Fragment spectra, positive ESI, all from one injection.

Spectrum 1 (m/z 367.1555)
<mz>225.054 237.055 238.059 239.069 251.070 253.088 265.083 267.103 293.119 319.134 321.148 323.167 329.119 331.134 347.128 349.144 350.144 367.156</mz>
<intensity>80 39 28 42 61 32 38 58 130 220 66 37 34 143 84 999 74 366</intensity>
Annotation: Mass differences fit H2O to 349.144, 2 H2O to 331.134.

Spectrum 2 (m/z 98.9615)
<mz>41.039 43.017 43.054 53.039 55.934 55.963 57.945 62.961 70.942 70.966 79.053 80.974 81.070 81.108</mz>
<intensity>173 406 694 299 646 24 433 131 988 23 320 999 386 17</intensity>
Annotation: Reads as inorganic or metal-containing ion. A better scan would help confirm this.

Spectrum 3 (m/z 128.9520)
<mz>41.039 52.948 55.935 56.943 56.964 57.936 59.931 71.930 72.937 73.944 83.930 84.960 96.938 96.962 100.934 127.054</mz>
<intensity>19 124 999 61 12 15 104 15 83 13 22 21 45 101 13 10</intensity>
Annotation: Reads as inorganic or metal-containing ion.

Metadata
Organism: Homo sapiens
Instrument: 6545 Q-TOF LC/MS
Study: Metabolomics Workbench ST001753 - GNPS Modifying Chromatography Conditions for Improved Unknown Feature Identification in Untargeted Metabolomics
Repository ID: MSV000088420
